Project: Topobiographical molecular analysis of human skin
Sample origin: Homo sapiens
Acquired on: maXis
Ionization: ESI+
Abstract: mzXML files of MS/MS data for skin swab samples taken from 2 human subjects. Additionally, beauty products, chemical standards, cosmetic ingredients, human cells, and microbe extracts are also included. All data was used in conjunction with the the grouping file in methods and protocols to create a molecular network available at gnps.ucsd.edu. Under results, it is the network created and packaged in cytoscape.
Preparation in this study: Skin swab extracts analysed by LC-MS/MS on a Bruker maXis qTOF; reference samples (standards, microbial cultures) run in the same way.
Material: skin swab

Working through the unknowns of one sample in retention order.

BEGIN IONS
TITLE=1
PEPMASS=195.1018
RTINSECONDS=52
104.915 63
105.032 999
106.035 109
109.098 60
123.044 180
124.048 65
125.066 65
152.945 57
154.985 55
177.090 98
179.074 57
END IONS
Tentative composition C11H15O3+. This scan alone may not settle the call. Estimated probability 0.84.
Peak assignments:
  177.090 C11H13O2+ loss of H2O
  123.044 C7H7O2+ loss of C4H8O
  105.032 C7H5O+ loss of C4H10O2
Chance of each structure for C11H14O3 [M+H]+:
  0.17 Tert-Butyl peroxybenzoate, CC(C)(C)OOC(=O)c1ccccc1
  0.83 not listed

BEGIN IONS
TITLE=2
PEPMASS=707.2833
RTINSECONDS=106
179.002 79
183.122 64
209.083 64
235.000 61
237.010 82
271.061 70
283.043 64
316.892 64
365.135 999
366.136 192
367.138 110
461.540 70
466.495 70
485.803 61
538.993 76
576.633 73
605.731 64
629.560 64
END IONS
Tentative composition C40H44NaO10+. Another ion of the same compound would help confirm this. Estimated probability 0.74.

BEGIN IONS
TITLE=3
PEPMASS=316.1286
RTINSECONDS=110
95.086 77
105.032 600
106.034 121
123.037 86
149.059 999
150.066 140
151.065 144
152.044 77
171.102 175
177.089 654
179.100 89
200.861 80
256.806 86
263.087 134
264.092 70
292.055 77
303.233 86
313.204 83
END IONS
Tentative composition C16H18N3O4+. Estimated probability 0.55.
Peak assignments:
  177.089 C11H13O2+ loss of C5H5N3O2
  152.044 C6H6N3O2+ loss of C10H12O2
  150.066 C7H8N3O+ loss of C9H10O3
  149.059 C9H9O2+ loss of C7H9N3O2
  105.032 C7H5O+
  95.086 C7H11+

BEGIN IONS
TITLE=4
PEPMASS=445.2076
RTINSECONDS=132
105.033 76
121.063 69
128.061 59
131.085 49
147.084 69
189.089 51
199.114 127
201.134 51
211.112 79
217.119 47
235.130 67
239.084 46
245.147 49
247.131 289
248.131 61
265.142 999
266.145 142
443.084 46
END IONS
Ion C21H33O10+, likely [M+H]+ of C21H32O10; structure open. Estimated probability 0.79.
Peak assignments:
  265.142 C15H21O4+ loss of C6H12O6
  247.131 C15H19O3+ loss of C6H14O7
  239.084 C19H11+
  235.130 C14H19O3+
  217.119 C14H17O2+
  211.112 C15H15O+
  189.089 C12H13O2+
  131.085 C10H11+
  121.063 C8H9O+
  105.033 C7H5O+
Chance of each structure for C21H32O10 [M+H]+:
  0.43 dihydrophaseic acid 4-O-glucoside, CC(C=CC1(O)C2(C)COC1(C)CC(OC1OC(CO)C(O)C(O)C1O)C2)=CC(=O)O
  0.57 not listed

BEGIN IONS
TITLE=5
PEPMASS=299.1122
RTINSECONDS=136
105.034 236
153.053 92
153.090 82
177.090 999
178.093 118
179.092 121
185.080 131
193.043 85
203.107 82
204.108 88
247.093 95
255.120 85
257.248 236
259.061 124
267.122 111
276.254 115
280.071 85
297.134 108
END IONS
Tentative composition C14H19O7+. Another ion of the same compound would help confirm this. Estimated probability 0.76.
Peak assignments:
  255.120 C13H19O5+ loss of CO2
  203.107 C13H15O2+ loss of CH4O5
  185.080 C9H13O4+ loss of C5H6O3
  177.090 C11H13O2+ loss of C3H6O5
  153.090 C9H13O2+ loss of C5H6O5
  153.053 C8H9O3+ loss of C6H10O4
  105.034 C7H5O+ loss of C7H14O6

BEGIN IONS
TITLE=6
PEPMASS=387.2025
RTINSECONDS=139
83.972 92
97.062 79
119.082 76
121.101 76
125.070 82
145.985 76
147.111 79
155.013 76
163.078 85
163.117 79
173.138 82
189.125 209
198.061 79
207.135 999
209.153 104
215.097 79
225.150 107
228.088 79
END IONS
Tentative composition C19H31O8+. Estimated probability 0.81.
Peak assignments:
  209.153 C13H21O2+ loss of C6H10O6
  207.135 C13H19O2+ loss of C6H12O6
  189.125 C13H17O+ loss of C6H14O7
  121.101 C9H13+
  97.062 C6H9O+

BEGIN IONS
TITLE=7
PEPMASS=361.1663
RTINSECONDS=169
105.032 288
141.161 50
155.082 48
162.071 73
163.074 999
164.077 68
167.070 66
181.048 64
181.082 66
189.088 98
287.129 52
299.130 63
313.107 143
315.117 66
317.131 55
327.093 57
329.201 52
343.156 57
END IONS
Tentative composition C20H25O6+. Estimated probability 0.79.
Peak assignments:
  343.156 C20H23O5+ loss of H2O
  313.107 C18H17O5+ loss of C2H8O
  287.129 C17H19O4+ loss of C3H6O2
  189.088 C12H13O2+ loss of C8H12O4
  181.048 C9H9O4+ loss of C11H16O2
  167.070 C9H11O3+ loss of C11H14O3
  163.074 C10H11O2+ loss of C10H14O4
  105.032 C7H5O+

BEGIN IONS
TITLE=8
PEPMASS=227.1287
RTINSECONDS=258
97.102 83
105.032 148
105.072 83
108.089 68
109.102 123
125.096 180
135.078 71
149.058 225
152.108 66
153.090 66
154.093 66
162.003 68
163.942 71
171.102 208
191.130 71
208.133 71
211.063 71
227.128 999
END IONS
Ion formula C12H19O4+; adduct and structure open. May be an in-source fragment.

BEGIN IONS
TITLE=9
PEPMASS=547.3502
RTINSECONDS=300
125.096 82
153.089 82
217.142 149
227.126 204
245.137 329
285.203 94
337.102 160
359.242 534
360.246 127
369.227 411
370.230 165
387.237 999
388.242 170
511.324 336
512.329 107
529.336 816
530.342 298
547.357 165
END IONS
Tentative composition C28H51O10+.
Peak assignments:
  529.336 C28H49O9+ loss of H2O
  511.324 C28H47O8+ loss of 2 H2O
  387.237 C20H35O7+ loss of C8H16O3
  369.227 C20H33O6+ loss of C8H18O4
  359.242 C19H35O6+ loss of C9H16O4
  285.203 C16H29O4+
  245.137 C12H21O5+
  227.126 C12H19O4+
  217.142 C11H21O4+
  153.089 C9H13O2+
  125.096 C8H13O+

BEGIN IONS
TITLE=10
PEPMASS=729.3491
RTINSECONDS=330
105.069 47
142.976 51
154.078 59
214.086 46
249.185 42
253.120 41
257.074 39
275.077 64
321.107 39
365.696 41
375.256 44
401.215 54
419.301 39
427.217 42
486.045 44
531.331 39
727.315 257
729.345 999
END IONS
Tentative composition C34H58KO14+. Another ion of the same compound would help confirm this.

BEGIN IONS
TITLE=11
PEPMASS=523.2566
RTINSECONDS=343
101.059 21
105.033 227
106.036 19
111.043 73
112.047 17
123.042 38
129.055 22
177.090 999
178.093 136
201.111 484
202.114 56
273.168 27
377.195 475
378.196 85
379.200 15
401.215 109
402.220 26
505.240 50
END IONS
Tentative composition C27H39O10+. Estimated probability 0.84.
Peak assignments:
  505.240 C27H37O9+ loss of H2O
  401.215 C20H33O8+ loss of C7H6O2
  377.195 C21H29O6+ loss of C6H10O4
  201.111 C10H17O4+
  177.090 C11H13O2+
  111.043 C6H7O2+
  105.033 C7H5O+

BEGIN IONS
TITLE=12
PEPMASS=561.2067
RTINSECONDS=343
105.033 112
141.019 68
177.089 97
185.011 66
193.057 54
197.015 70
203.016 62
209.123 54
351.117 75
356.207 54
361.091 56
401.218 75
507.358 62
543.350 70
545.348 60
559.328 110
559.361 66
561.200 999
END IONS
Tentative composition C27H38KO10+. Another ion of the same compound would help confirm this.

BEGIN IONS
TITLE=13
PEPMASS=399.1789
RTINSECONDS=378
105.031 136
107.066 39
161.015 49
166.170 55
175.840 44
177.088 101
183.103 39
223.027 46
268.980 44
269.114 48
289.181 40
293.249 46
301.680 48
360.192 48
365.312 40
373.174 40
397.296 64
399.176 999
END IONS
Ion formula C21H28NaO6+; adduct and structure open. Another ion of the same compound would help confirm this.

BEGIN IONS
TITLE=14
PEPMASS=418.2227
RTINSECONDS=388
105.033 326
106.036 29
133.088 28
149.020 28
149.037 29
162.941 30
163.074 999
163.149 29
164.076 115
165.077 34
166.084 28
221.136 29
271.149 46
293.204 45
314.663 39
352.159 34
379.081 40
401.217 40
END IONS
Tentative composition C23H32NO6+. Estimated probability 0.54.
Peak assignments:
  271.149 C21H19+ loss of C2H13NO6
  163.074 C10H11O2+
  105.033 C7H5O+

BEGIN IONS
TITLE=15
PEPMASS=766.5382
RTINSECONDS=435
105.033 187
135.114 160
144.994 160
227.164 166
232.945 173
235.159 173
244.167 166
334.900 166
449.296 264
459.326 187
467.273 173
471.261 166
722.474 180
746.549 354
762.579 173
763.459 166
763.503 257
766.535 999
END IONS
Tentative composition C43H77NO8P+.
